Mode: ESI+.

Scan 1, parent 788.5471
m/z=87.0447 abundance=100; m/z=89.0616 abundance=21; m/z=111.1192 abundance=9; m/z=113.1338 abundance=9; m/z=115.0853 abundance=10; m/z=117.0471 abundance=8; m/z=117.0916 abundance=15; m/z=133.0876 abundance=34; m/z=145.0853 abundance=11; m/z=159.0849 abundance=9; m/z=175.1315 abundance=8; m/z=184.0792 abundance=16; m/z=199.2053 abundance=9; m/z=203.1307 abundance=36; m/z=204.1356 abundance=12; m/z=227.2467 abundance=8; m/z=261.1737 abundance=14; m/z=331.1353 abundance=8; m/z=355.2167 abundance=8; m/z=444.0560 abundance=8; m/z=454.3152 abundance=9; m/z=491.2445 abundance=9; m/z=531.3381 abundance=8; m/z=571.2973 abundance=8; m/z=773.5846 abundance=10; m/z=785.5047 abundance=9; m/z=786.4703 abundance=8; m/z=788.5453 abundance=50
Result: Low-mass fragments fit 115.0853 C5H11N2O+, 113.1338 C8H17+, 87.0447 C4H7O2+. No formula scored well. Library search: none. Eluted at 7.5 min.

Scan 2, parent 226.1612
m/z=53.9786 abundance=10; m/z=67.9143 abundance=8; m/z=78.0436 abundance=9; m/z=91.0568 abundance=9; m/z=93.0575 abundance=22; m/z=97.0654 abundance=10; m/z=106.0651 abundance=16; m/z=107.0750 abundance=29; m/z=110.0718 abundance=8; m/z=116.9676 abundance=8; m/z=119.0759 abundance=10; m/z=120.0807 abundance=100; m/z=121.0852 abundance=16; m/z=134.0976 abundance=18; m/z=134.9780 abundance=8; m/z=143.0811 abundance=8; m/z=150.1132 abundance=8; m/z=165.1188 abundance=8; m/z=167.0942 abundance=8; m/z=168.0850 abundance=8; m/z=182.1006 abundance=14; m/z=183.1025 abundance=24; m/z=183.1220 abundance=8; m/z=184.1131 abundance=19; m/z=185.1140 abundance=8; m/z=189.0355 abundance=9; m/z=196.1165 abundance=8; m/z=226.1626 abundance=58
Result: Neutral losses: C3H6 to 184.1131. Candidate ion formulas, none certain: C16H20N+ (score 0.49, explains 41%). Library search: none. Eluted at 7.4 min.

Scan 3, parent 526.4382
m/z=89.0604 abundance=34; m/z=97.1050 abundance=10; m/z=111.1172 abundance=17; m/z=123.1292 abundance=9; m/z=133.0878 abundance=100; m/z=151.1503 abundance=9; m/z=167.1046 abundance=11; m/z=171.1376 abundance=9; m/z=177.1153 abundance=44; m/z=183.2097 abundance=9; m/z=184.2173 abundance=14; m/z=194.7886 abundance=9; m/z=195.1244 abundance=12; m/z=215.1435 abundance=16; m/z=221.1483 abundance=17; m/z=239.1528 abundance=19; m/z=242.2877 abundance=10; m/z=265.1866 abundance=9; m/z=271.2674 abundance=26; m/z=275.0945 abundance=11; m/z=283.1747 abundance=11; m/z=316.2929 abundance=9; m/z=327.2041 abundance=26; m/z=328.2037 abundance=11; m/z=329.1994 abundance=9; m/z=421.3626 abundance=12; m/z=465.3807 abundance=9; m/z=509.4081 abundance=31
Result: Neutral losses: NH3 to 509.4081. Low-mass fragments fit 111.1172 C8H15+, 89.0604 C4H9O2+. No formula scored well. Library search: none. Eluted at 7.7 min.

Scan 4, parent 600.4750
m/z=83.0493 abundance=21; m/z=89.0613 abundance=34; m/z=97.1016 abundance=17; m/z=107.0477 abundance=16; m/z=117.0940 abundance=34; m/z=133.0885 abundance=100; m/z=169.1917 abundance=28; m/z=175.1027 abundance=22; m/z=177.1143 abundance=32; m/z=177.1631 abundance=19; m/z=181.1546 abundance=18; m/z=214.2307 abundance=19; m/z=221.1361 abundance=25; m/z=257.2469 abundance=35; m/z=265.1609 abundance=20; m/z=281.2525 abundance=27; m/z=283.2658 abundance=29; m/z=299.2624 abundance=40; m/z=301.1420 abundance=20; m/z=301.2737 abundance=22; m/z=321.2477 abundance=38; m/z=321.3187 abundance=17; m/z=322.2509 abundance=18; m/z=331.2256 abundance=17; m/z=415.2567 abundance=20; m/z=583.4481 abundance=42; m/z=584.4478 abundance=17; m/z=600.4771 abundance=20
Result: Ion formula probably C30H66NO10+. The call may need more than this one scan. Estimated probability 0.59. Eluted at 7.3 min.
Peaks:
- 83.0493 C5H7O+
- 89.0613 C4H9O2+
- 97.1016 C7H13+
- 107.0477 C7H7O+
- 177.1631 C13H21+
- 221.1361 C10H21O5+
- 257.2469 C16H33O2+
- 265.1609 C19H21O+
- 283.2658 C18H35O2+
- 301.2737 C18H37O3+
- 415.2567 C18H39O10+ (C12H27N lost)

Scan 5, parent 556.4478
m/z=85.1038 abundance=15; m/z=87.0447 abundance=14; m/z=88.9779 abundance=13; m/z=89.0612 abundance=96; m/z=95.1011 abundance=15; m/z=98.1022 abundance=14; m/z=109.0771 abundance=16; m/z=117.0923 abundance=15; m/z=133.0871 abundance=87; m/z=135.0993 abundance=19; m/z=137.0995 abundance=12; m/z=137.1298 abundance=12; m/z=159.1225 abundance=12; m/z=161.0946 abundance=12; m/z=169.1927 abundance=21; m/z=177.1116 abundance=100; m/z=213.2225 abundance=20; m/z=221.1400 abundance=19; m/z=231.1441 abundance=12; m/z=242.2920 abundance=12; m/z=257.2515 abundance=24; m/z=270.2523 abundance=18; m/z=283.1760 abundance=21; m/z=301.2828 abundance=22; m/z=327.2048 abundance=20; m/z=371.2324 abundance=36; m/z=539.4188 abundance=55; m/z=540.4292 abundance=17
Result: Ion formula probably C28H62NO9+. Estimated probability 0.56. Eluted at 7.3 min.
Candidates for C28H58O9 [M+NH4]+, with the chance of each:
- Octaethylene glycol monododecyl ether, CCCCCCCCCCCCOCCOCCOCCOCCOCCOCCOCCOCCO (0.47)
- something else (0.53)
Peaks:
- 87.0447 C4H7O2+
- 89.0612 C4H9O2+
- 117.0923 C6H13O2+
- 133.0871 C6H13O3+
- 161.0946 C11H13O+
- 177.1116 C8H17O4+
- 213.2225 C14H29O+
- 221.1400 C10H21O5+
- 283.1760 C12H27O7+
- 327.2048 C14H31O8+
- 539.4188 C28H59O9+ (NH3 lost)

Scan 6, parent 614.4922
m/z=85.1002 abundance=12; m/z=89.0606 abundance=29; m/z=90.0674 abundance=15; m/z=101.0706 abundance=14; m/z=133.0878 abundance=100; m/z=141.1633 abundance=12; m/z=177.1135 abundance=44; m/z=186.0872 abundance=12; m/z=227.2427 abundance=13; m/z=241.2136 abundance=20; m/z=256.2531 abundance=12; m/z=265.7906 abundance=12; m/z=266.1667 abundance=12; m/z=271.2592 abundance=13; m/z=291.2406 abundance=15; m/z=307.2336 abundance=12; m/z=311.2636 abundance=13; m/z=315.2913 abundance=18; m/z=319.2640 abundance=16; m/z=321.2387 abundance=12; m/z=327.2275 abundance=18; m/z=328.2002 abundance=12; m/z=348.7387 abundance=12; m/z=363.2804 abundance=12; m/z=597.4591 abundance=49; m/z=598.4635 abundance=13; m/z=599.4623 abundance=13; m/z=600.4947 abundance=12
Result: Low-mass fragments fit 141.1633 C10H21+, 101.0706 C4H9N2O+, 89.0606 C4H9O2+, 85.1002 C6H13+. No formula scored well. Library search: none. Eluted at 7.7 min.

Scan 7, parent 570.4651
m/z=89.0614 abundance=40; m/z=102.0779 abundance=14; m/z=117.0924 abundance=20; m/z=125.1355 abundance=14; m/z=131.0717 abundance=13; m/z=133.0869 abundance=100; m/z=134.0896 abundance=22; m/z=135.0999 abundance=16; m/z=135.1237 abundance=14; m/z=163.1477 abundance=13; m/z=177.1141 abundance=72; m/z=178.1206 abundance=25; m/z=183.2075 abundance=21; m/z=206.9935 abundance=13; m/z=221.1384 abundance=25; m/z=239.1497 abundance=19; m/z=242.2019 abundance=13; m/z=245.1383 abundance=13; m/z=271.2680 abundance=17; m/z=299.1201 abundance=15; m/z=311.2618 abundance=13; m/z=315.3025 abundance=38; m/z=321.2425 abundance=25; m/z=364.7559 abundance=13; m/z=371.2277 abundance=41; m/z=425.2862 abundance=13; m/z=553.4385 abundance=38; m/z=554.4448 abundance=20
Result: Neutral losses: NH3 to 553.4385. Low-mass fragments fit 135.0999 C6H15O3+, 117.0924 C6H13O2+, 89.0614 C4H9O2+. No formula scored well. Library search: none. Eluted at 7.7 min.

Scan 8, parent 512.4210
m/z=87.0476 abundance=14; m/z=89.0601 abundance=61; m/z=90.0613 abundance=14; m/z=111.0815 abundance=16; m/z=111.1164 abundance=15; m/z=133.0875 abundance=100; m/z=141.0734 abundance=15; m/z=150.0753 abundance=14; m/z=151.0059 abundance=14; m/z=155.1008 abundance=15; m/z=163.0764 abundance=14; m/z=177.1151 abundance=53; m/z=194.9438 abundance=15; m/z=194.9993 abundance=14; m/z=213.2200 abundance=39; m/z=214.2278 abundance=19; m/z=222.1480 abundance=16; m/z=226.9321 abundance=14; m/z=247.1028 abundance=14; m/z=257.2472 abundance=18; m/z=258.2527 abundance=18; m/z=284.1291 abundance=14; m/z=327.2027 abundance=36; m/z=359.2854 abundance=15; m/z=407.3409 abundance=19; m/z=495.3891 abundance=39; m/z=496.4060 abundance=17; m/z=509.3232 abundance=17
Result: Ion formula probably C26H58NO8+. The call may need more than this one scan. Estimated probability 0.73. Eluted at 7.3 min.
Peaks:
- 89.0601 C4H9O2+
- 111.0815 C7H11O+
- 111.1164 C8H15+
- 133.0875 C6H13O3+
- 150.0753 C5H12NO4+
- 163.0764 C10H11O2+
- 213.2200 C14H29O+
- 222.1480 C13H20NO2+
- 257.2472 C16H33O2+
- 327.2027 C14H31O8+ (C12H27N lost)
- 495.3891 C26H55O8+ (NH3 lost)

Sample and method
Acquired on: maXis
Run type: blank
Method: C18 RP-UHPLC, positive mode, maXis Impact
Study: Breast Milk metabolomics - Solvent Screen - take 2
Tags: human samples, breast milk
